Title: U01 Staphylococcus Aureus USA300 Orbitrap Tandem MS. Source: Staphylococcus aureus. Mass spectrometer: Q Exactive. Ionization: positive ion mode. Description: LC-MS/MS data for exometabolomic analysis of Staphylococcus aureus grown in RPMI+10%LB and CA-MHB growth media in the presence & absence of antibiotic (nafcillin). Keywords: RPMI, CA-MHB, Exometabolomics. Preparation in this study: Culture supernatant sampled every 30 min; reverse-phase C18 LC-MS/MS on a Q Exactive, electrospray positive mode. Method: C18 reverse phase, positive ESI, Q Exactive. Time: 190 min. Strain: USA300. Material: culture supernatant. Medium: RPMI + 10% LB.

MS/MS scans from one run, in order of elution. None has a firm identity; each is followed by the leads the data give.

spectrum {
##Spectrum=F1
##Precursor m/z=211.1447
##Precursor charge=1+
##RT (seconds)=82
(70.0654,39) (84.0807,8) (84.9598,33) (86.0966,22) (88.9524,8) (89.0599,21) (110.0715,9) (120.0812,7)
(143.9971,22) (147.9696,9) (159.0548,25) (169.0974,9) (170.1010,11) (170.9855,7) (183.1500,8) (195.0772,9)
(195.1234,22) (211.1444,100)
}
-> Composition C11H19N2O2+; not identified further.

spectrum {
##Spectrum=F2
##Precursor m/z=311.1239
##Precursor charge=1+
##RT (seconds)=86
(70.0654,100)(C4H8N+) (72.0811,10)(C4H10N+) (84.0445,34)(C4H6NO+) (84.0810,29)(C5H10N+) (86.0966,26)(C5H12N+) (110.0715,27) (120.0812,7)(C8H10N+) (126.0554,11)(C6H8NO2+)
(129.1025,23)(C6H13N2O+) (130.0505,9)(C5H8NO3+) (136.0760,44)(C8H10NO+) (152.0573,7) (165.0551,51)(C9H9O3+) (182.0819,49)(C9H12NO3+) (213.1237,29)(C10H17N2O3+) (215.1394,60)
(271.0671,8) (305.7636,6)
}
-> Tentatively Glutamyltyrosine, NC(CCC(=O)NC(Cc1ccc(O)cc1)C(=O)O)C(=O)O or a related isomer (C14H18N2O6, [M+H]+). Likely class: Carboxylic acids and derivatives.
Candidates for C14H18N2O6 [M+H]+, with the chance of each: alpha-Glutamyl-Tyrosine, NC(CCC(=O)O)C(=O)NC(Cc1ccc(O)cc1)C(=O)O 30%; Glutamyltyrosine, NC(CCC(=O)NC(Cc1ccc(O)cc1)C(=O)O)C(=O)O 28%; none of these 42%

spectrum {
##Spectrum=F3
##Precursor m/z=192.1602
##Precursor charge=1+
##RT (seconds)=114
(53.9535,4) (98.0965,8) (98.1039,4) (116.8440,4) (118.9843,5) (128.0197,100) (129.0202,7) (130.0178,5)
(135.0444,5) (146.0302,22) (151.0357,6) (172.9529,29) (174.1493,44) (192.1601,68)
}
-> Tentative composition C9H22NO3+. The call may need more than this one scan. Some main peaks are unassigned, so the spectrum may be mixed.

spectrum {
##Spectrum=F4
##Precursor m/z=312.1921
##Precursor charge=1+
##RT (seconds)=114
(70.0655,100)(C4H8N+) (72.0811,7)(C4H10N+) (116.0709,38)(C5H10NO2+) (169.1338,95)(C9H17N2O+) (170.1370,11) (197.1292,60)(C10H17N2O2+) (198.1327,5) (312.1914,5)(C15H26N3O4+ precursor)
}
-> Tentatively Pro-Val-Pro, CC(C)C(NC(=O)C1CCCN1)C(=O)N1CCCC1C(=O)O or a related isomer (C15H25N3O4, [M+H]+).
Candidates for C15H25N3O4 [M+H]+, with the chance of each: Pro-Val-Pro, CC(C)C(NC(=O)C1CCCN1)C(=O)N1CCCC1C(=O)O 62%; Val-pro-pro, CC(C)C(N)C(=O)N1CCCC1C(=O)N1CCCC1C(=O)O 6%; none of these 32%

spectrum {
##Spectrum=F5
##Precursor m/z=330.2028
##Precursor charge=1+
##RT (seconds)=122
(70.0655,74)(C4H8N+) (72.0811,8)(C4H10N+) (86.0965,23)(C5H12N+) (138.0556,3) (183.1498,8)(C10H19N2O+) (211.1447,13)(C11H19N2O2+) (217.1185,100)(C9H17N2O4+) (218.1220,13)
(330.2026,16)(C15H28N3O5+ precursor)
}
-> Tentatively Ile-Pro-Thr, CCC(C)C(N)C(=O)N1CCCC1C(=O)NC(C(=O)O)C(C)O or a related isomer (C15H27N3O5, [M+H]+). Likely class: Carboxylic acids and derivatives.
Candidates for C15H27N3O5 [M+H]+, with the chance of each: Ile-Pro-Thr, CCC(C)C(N)C(=O)N1CCCC1C(=O)NC(C(=O)O)C(C)O 60%; Leu-Pro-Thr, CC(C)CC(N)C(=O)N1CCCC1C(=O)NC(C(=O)O)C(C)O 12%; none of these 28%

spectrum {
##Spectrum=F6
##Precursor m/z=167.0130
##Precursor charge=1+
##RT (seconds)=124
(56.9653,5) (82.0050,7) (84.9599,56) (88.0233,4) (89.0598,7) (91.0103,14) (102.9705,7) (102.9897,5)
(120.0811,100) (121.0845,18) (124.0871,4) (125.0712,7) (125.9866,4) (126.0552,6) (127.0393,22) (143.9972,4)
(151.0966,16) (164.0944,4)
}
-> Unassigned.

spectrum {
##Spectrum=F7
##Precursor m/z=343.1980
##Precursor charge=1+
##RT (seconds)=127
(70.0655,100)(C4H8N+) (72.0810,18)(C4H10N+) (84.0809,10)(C5H10N+) (86.0966,35)(C5H12N+) (87.0555,7)(C3H7N2O+) (129.1024,6)(C6H13N2O+) (133.0611,22)(C4H9N2O3+) (141.1027,11)(C7H13N2O+)
(195.0772,9)(C9H11N2O3+) (211.1080,29)(C10H15N2O3+) (212.1030,6)(C9H14N3O3+) (229.1548,46)(C11H21N2O3+) (239.1388,36)(C12H19N2O3+) (267.1337,34)(C13H19N2O4+) (309.1443,64) (325.1867,18)(C15H25N4O4+)
(326.1707,27)(C15H24N3O5+) (343.1996,6)(C15H27N4O5+ precursor)
}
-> Tentatively Asn-Pro-Ile, CCC(C)C(NC(=O)C1CCCN1C(=O)C(N)CC(N)=O)C(=O)O or a related isomer (C15H26N4O5, [M+H]+).
Candidates for C15H26N4O5 [M+H]+, with the chance of each: Asn-Pro-Ile, CCC(C)C(NC(=O)C1CCCN1C(=O)C(N)CC(N)=O)C(=O)O 14%; Asn-Pro-Leu, CC(C)CC(NC(=O)C1CCCN1C(=O)C(N)CC(N)=O)C(=O)O 8%; none of these 78%

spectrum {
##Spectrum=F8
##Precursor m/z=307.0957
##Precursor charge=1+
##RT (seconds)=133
(56.0500,21)(C3H6N+) (61.0111,9)(C2H5S+) (70.0291,22)(C3H4NO+) (70.0655,4)(C4H8N+) (86.0965,6)(C5H12N+) (88.0394,20)(C3H6NO2+) (104.0530,100)(C4H10NS+) (105.0564,3)
(112.0396,5)(C5H6NO2+) (130.0503,11)(C5H8NO3+) (133.0322,24)(C5H9O2S+) (150.0586,62)(C5H12NO2S+) (158.0449,19)(C6H8NO4+) (171.0766,8)(C7H11N2O3+) (200.0560,4) (219.0800,7)(C8H15N2O3S+)
(243.0798,7)(C10H15N2O3S+) (265.0852,10)(C9H17N2O5S+)
}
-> Tentatively CSCCC(NC(=O)C(CC(=O)O)NC(C)=O)C(=O)O or a related isomer (C11H18N2O6S, [M+H]+).
Candidates for C11H18N2O6S [M+H]+, with the chance of each: CSCCC(NC(=O)C(CC(=O)O)NC(C)=O)C(=O)O 67%; none of these 33%

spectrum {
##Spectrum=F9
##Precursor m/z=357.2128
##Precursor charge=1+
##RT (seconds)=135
(70.0654,100)(C4H8N+) (84.0445,6)(C4H6NO+) (84.0808,6)(C5H10N+) (86.0965,31)(C5H12N+) (110.0716,20)(C5H8N3+) (116.0708,18)(C5H10NO2+) (127.0868,8)(C6H11N2O+) (129.1025,8)(C6H13N2O+)
(130.0503,9)(C5H8NO3+) (147.0768,26)(C5H11N2O3+) (155.0816,8)(C7H11N2O2+) (183.1495,44)(C10H19N2O+) (197.1288,6)(C10H17N2O2+) (211.1447,17)(C11H19N2O2+) (244.1288,7)(C10H18N3O4+) (245.1132,30)(C10H17N2O5+)
(286.1639,7) (357.2138,6)(C16H29N4O5+ precursor)
}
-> Tentatively Ile-Pro-Gln, CCC(C)C(N)C(=O)N1CCCC1C(=O)NC(CCC(N)=O)C(=O)O or a related isomer (C16H28N4O5, [M+H]+).
Candidates for C16H28N4O5 [M+H]+, with the chance of each: Leu-Pro-Gln, CC(C)CC(N)C(=O)N1CCCC1C(=O)NC(CCC(N)=O)C(=O)O 24%; Ile-Pro-Gln, CCC(C)C(N)C(=O)N1CCCC1C(=O)NC(CCC(N)=O)C(=O)O 15%; none of these 61%

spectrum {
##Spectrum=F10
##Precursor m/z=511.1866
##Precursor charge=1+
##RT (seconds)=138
(56.0500,6)(C3H6N+) (70.0291,6)(C3H4NO+) (70.0654,4)(C4H8N+) (72.0811,4) (84.0810,16)(C5H10N+) (104.0530,47)(C4H10NS+) (130.0502,5)(C5H8NO3+) (133.0323,6)(C5H9O2S+)
(142.9613,4) (146.0603,19)(C9H8NO+) (150.0585,33)(C5H12NO2S+) (188.0710,100)(C11H10NO2+) (189.0743,7) (205.0973,35)(C11H13N2O2+) (222.0616,5)(C7H12NO7+) (250.0734,4)
(307.0962,14) (462.9512,4)
}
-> Tentative composition C22H31N4O8S+.

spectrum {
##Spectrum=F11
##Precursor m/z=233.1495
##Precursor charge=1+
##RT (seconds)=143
(56.0499,10)(C3H6N+) (74.0603,100)(C3H8NO+) (84.0446,10)(C4H6NO+) (84.0808,7)(C5H10N+) (86.0966,26)(C5H12N+) (98.0602,19)(C5H8NO+) (104.0530,44) (122.9169,5)
(132.1022,45)(C6H14NO2+) (133.0325,7) (144.0661,42)(C6H10NO3+) (146.0637,25) (150.0587,32) (151.8211,5) (167.0343,6) (174.0592,7)
(187.1449,9)(C9H19N2O2+) (211.9407,6)
}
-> Ion C10H21N2O4+, likely [M+H]+ of C10H20N2O4; structure open.

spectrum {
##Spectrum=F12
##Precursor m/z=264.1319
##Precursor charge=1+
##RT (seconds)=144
(70.0290,8)(C3H4NO+) (70.0654,100)(C4H8N+) (84.0809,20)(C5H10N+) (86.0965,13)(C5H12N+) (104.0530,7) (120.0810,6)(C8H10N+) (129.1027,13)(C6H13N2O+) (130.0866,6)(C6H12NO2+)
(133.0321,7) (147.1130,10)(C6H15N2O2+) (150.0585,10) (171.0765,10)(C7H11N2O3+) (172.9526,11) (195.9687,6) (217.1338,14) (244.1656,13)
(245.1281,10) (264.1318,13)(C11H19N3NaO3+ precursor)
}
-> Tentatively CC(C)CC1NC(=O)C(CCC(N)=O)NC1=O or a related isomer (C11H19N3O3, [M+Na]+). Likely class: Carboxylic acids and derivatives. This ion alone may not settle the call.

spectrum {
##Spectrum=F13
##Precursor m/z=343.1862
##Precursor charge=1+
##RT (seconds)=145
(70.0654,81)(C4H8N+) (72.0811,33)(C4H10N+) (84.0446,17)(C4H6NO+) (84.0809,27)(C5H10N+) (86.0966,57)(C5H12N+) (102.0553,9)(C4H8NO2+) (110.0714,22)(C5H8N3+) (116.0707,7)(C5H10NO2+)
(127.0867,8)(C6H11N2O+) (129.1025,19)(C6H13N2O+) (130.0657,26)(C9H8N+) (153.0661,21)(C7H9N2O2+) (155.0818,32)(C7H11N2O2+) (229.1551,26) (230.1581,7) (284.1391,56)(C16H18N3O2+)
(326.1614,6)(C17H20N5O2+) (343.1875,100)(C17H23N6O2+ precursor)
}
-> Ion C17H23N6O2+, likely [M+H]+ of C17H22N6O2; structure open.
Candidates for C17H22N6O2 [M+H]+, with the chance of each: NC(N)=NCCCC1NC(=O)C(Cc2c[nH]c3ccccc23)NC1=O 40%; none of these 60%

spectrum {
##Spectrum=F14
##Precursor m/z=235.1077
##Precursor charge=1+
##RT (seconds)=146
(60.0449,11)(C2H6NO+) (70.0654,14)(C4H8N+) (84.0809,12)(C5H10N+) (86.0965,9) (87.0554,4) (110.0715,8) (120.0810,100)(C8H10N+) (121.0843,9)
(129.1025,7) (143.1181,6) (144.0811,7)(C10H10N+) (147.1127,3) (159.0652,4) (162.0914,19)(C10H12NO+) (189.1027,6)(C11H13N2O+) (196.1207,7)
(207.1132,43)(C11H15N2O2+) (235.1078,39)(C12H15N2O3+ precursor)
}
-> Tentatively CYCLO(-PHE-SER), O=C1NC(Cc2ccccc2)C(=O)NC1CO or a related isomer (C12H14N2O3, [M+H]+).
Candidates, with the chance of each: CYCLO(-PHE-SER), O=C1NC(Cc2ccccc2)C(=O)NC1CO as [M+H]+ 59%; Ser-phe, NC(CO)C(=O)NC(Cc1ccccc1)C(=O)O as [M+H-H2O]+ 6%; none of these 35%

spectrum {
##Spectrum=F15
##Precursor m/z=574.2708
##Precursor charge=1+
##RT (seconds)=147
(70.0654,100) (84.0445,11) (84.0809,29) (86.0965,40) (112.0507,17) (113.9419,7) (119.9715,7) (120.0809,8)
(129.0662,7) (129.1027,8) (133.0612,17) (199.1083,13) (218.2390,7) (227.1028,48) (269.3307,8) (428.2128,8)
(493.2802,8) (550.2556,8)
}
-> Ranked ion formulas (unconfirmed): C36H36N3O4+ 0.14. By mass alone: 129.1027 C6H13N2O+, 129.0662 C5H9N2O2+, 120.0809 C8H10N+, 112.0507 C4H6N3O+, 86.0965 C5H12N+, 84.0809 C5H10N+, 84.0445 C4H6NO+, 70.0654 C4H8N+.

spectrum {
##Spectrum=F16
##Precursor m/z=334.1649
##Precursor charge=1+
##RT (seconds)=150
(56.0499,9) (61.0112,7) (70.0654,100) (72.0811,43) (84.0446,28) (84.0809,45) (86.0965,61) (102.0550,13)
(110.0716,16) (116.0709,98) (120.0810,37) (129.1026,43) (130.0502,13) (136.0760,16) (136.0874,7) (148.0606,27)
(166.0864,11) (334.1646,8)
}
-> By mass alone: 136.0760 C8H10NO+, 130.0502 C5H8NO3+, 129.1026 C6H13N2O+, 120.0810 C8H10N+, 116.0709 C5H10NO2+, 110.0716 C5H8N3+, 102.0550 C4H8NO2+, 86.0965 C5H12N+, 84.0809 C5H10N+, 84.0446 C4H6NO+, 72.0811 C4H10N+, 70.0654 C4H8N+, 56.0499 C3H6N+.

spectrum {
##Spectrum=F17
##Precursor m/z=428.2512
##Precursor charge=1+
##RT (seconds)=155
(70.0654,25)(C4H8N+) (72.0810,5)(C4H10N+) (84.0446,6)(C4H6NO+) (84.0809,41)(C5H10N+) (86.0965,15)(C5H12N+) (110.0714,3) (129.1026,100)(C6H13N2O+) (186.1243,7)(C8H16N3O2+)
(245.1133,7)(C10H17N2O5+) (297.1557,5)(C13H21N4O4+) (315.1673,8)(C13H23N4O5+) (428.2503,43)(C19H34N5O6+ precursor)
}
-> Tentative composition C19H34N5O6+. This ion alone may not settle the call.

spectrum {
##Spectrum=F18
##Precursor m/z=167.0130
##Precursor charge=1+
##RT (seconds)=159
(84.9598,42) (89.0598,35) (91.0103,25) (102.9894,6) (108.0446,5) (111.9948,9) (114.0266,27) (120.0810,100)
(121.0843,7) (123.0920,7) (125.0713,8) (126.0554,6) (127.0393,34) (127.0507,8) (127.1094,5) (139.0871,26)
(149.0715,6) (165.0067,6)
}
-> No confident match or formula.

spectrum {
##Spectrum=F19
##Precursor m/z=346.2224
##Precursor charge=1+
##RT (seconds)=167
(70.0654,24)(C4H8N+) (72.0810,10)(C4H10N+) (81.0700,4)(C6H9+) (84.0445,4)(C4H6NO+) (84.0809,17)(C5H10N+) (86.0965,21)(C5H12N+) (102.0914,37)(C5H12NO+) (104.0529,3)
(106.0864,9)(C4H12NO2+) (110.0715,4) (123.1172,26)(C9H15+) (129.1026,9) (145.0499,16)(C6H9O4+) (146.1179,84)(C7H16NO2+) (147.1212,8) (201.1242,4)
(229.1179,4) (346.2226,100)(C17H32NO6+ precursor)
}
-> Ion C17H32NO6+, likely [M+H]+ of C17H31NO6; structure open.
Candidates for C17H31NO6 [M+H]+, with the chance of each: CC(C)(O)CON1C(C)(C)CC(OC(=O)CCC(=O)O)CC1(C)C 30%; CC1(C)CC(OC(=O)CCC(=O)O)CC(C)(C)N1CCOCCO (in silico) 3%; none of these 67%

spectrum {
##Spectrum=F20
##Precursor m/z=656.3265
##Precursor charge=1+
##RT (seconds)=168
(60.0448,4)(C2H6NO+) (70.0654,100)(C4H8N+) (84.0445,4) (84.0809,18)(C5H10N+) (86.0965,11)(C5H12N+) (126.0554,4)(C6H8NO2+) (129.1024,4) (133.0610,10)(C4H9N2O3+)
(157.0973,82)(C7H13N2O2+) (185.0925,31)(C8H13N2O3+) (199.1085,13)(C9H15N2O3+) (227.1025,24)(C10H15N2O4+) (244.1291,5)(C10H18N3O4+) (246.1448,4)(C10H20N3O4+) (264.1348,4)(C13H18N3O3+) (282.1445,4)(C13H20N3O4+)
(411.1880,4) (524.2715,4)
}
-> Tentatively CCC(C)C(NC(=O)C(CCC(=O)O)NC(=O)C1CCCN1C(=O)C1CCCN1C(=O)C(N)CO)C(=O)NC(CC(N)=O)C(=O)O or a related isomer (C28H45N7O11, [M+H]+).
Candidates for C28H45N7O11 [M+H]+, with the chance of each: CCC(C)C(NC(=O)C(CCC(=O)O)NC(=O)C1CCCN1C(=O)C1CCCN1C(=O)C(N)CO)C(=O)NC(CC(N)=O)C(=O)O 18%; CC(C)CC(NC(=O)C(CCC(=O)O)NC(=O)C1CCCN1C(=O)C1CCCN1C(=O)C(N)CO)C(=O)NC(CC(N)=O)C(=O)O (in silico) 3%; none of these 79%

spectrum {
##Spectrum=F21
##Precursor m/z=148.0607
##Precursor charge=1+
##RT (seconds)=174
(59.0496,35)(C3H7O+) (65.0607,3) (73.0650,41)(C4H9O+) (84.0445,100)(C4H6NO+) (84.0809,4) (85.0479,4) (102.0551,35)(C4H8NO2+) (130.0503,36)(C5H8NO3+)
(148.0608,10)(C5H10NO4+ precursor)
}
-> Likely glutamic acid, NC(CCC(=O)O)C(=O)O (C5H9NO4, [M+H]+).
Candidates for C5H9NO4 [M+H]+, with the chance of each: glutamic acid, NC(CCC(=O)O)C(=O)O 90%; none of these 10%

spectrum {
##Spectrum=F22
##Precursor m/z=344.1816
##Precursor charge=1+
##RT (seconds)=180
(70.0654,82)(C4H8N+) (72.0810,56)(C4H10N+) (84.0445,20)(C4H6NO+) (84.0809,26)(C5H10N+) (86.0965,100)(C5H12N+) (102.0552,12)(C4H8NO2+) (110.0715,21)(C5H8N3+) (116.0709,65)(C5H10NO2+)
(120.0810,11)(C8H10N+) (129.1026,25)(C6H13N2O+) (132.1022,17)(C6H14NO2+) (148.0607,12)(C5H10NO4+) (167.0815,47)(C8H11N2O2+) (169.1339,38)(C9H17N2O+) (185.0928,55)(C8H13N2O3+) (201.1240,24)(C9H17N2O3+)
(213.0873,31)(C9H13N2O4+) (215.1393,75)(C10H19N2O3+)
}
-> Ion C15H26N3O6+, likely [M+H]+ of C15H25N3O6; structure open.

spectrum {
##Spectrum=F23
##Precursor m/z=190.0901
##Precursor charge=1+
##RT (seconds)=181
(58.9954,20)(C2H3S+) (67.0546,8)(C5H7+) (69.0702,5)(C5H9+) (76.0218,8)(C2H6NS+) (86.0965,42)(C5H12N+) (86.9900,9)(C3H3OS+) (88.0216,6)(C3H6NS+) (101.0421,26)(C5H9S+)
(105.0006,9)(C3H5O2S+) (144.0845,17)(C7H14NS+) (173.0634,100)(C8H13O2S+) (174.0670,8) (190.0901,77)(C8H16NO2S+ precursor)
}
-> [M+H]+ of C8H15NO2S; best candidate, uncertain: 2-(2-methylpropyl)-1,3-thiazolidine-4-carboxylic acid, CC(C)CC1NC(C(=O)O)CS1. Likely class: Carboxylic acids and derivatives.
Candidates for C8H15NO2S [M+H]+, with the chance of each: 2-(2-methylpropyl)-1,3-thiazolidine-4-carboxylic acid, CC(C)CC1NC(C(=O)O)CS1 67%; 2-butan-2-yl-1,3-thiazolidine-4-carboxylic acid, CCC(C)C1NC(C(=O)O)CS1 5%; none of these 28%

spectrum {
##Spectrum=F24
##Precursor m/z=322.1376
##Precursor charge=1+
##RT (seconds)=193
(70.0655,39)(C4H8N+) (72.0810,5)(C4H10N+) (72.8787,2) (84.0446,3)(C4H6NO+) (84.0809,11)(C5H10N+) (86.0965,15)(C5H12N+) (110.0715,3)(C5H8N3+) (116.0708,10)(C5H10NO2+)
(129.1026,4)(C6H13N2O+) (201.1236,4)(C9H17N2O3+) (209.0536,49)(C7H10N2NaO4+) (210.0566,4) (298.9191,2) (322.1375,100)(C13H21N3NaO5+ precursor)
}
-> Ion C13H21N3NaO5+, likely [M+Na]+ of C13H21N3O5; structure open. This ion alone may not settle the call.

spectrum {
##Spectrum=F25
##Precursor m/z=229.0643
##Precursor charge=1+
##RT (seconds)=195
(125.0713,6)(C6H9N2O+) (181.0975,100)(C9H13N2O2+) (182.1011,11) (212.0380,12)(C9H10NO3S+) (229.0642,18)(C9H13N2O3S+ precursor)
}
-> Tentative composition C9H13N2O3S+. The call may need more than this one scan.
